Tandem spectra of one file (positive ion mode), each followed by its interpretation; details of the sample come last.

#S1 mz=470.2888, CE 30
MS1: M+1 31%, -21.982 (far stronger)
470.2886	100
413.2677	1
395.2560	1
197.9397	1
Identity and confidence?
Best ion formula, uncertain: C26H41NNaO5+. This scan alone may not settle the call. Confidence 0.86. It comes off at 3.9 min.
Structure candidates for C26H41NO5 [M+Na]+, most likely first: CC(CCC(=O)NCC(=O)O)C1CCC2C3C(O)CC4CC(=O)CCC4(C)C3CCC12C (in silico), p=0.08 | 7-oxo-glycolithocholate, CC(CCC(=O)NCC(=O)O)C1CCC2C3C(=O)CC4CC(O)CCC4(C)C3CCC12C, p=0.05 | CC(CCC(=O)NCC(=O)O)C1CCC2C3CCC4CC(O)CCC4(C)C3CC(=O)C12C (in silico), p=0.03 | something else, p=0.84
Fragment ions: 470.2886 C26H41NNaO5+ precursor | 413.2677 C24H38NaO4+ (C2H3NO lost) | 395.2560 C24H36NaO3+ (C2H5NO2 lost)

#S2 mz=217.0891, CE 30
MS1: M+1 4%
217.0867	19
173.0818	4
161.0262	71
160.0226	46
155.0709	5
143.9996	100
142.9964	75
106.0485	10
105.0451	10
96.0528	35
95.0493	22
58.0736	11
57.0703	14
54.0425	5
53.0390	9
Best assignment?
Likely magnesium adduct ion: MgC4H16N3O4Na+. Confidence 0.55. It comes off at 3.9 min.

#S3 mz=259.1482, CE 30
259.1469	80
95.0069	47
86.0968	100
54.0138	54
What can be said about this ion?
Composition C12H23N2O2S+; not identified further. Another ion of the same compound would help confirm this. It comes off at 3.9 min.

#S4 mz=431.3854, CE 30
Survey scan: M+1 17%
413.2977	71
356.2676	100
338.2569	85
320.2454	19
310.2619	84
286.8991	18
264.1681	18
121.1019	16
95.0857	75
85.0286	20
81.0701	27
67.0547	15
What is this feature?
Fragments with one fitting formula: 121.1019 C9H13+, 95.0857 C7H11+, 85.0286 C4H5O2+, 81.0701 C6H9+, 67.0547 C5H7+. It comes off at 3.9 min.

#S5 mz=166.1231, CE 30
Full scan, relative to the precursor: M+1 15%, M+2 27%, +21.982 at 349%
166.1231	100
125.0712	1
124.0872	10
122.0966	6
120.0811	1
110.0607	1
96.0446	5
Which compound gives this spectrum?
Best ion formula, uncertain: C10H16NO+. Confidence 0.78. It comes off at 3.9 min.
Fragment ions: 166.1231 C10H16NO+ precursor | 122.0966 C8H12N+ (C2H4O lost) | 120.0811 C8H10N+ (C2H6O lost) | 110.0607 C6H8NO+ (C4H8 lost) | 96.0446 C5H6NO+ (C5H10 lost)

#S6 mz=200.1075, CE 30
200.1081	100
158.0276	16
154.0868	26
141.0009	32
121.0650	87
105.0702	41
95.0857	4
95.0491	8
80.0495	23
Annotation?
Likely formula C13H14NO ([M]+, ion C13H14NO+). Confidence 0.78. The spectrum may be mixed. It comes off at 3.9 min.
Structure candidates, most likely first: 4-(2-pyridin-1-ium-1-ylethyl)phenolate, [O-]c1ccc(CC[n+]2ccccc2)cc1 as [M]+, p=0.17 | 1-phenyl-2-pyridin-1-ium-1-ylethanol, OC(C[n+]1ccccc1)c1ccccc1 as [M]+, p=0.03 | something else, p=0.80
Fragment ions: 200.1081 C13H14NO+ precursor | 121.0650 C8H9O+ (C5H5N lost) | 105.0702 C8H9+ (C5H5NO lost) | 95.0857 C7H11+ (C6H3NO lost) | 95.0491 C6H7O+ (C7H7N lost) | 80.0495 C5H6N+ (C8H8O lost)

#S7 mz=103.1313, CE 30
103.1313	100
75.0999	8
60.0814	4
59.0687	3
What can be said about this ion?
Composition C6H16N+; not identified further. What was isolated is the M+1 isotope of that ion. It comes off at 3.9 min.

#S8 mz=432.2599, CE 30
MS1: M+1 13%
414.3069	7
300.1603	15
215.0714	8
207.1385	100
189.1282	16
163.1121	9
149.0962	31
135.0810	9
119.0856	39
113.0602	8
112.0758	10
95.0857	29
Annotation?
Likely formula C21H34O8 ([M+NH4]+, ion C21H38NO8+). This scan alone may not settle the call. Confidence 0.88. It comes off at 3.9 min.
Fragment ions: 300.1603 C18H22NO3+ (C3H16O5 lost) | 215.0714 C13H11O3+ | 207.1385 C13H19O2+ | 189.1282 C13H17O+ | 163.1121 C11H15O+ | 149.0962 C10H13O+ | 135.0810 C9H11O+ | 119.0856 C9H11+ | 113.0602 C6H9O2+ | 95.0857 C7H11+

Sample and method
Species: Homo sapiens
MS platform: Thermo Q Exactive Plus Orbitrap
Study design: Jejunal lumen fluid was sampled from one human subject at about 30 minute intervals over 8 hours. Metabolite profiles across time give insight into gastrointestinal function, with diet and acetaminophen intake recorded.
Material: jejunum lumen supernatant
Time: time point 8
Method: HILIC, positive mode
Run details: factor: Time point 8
Data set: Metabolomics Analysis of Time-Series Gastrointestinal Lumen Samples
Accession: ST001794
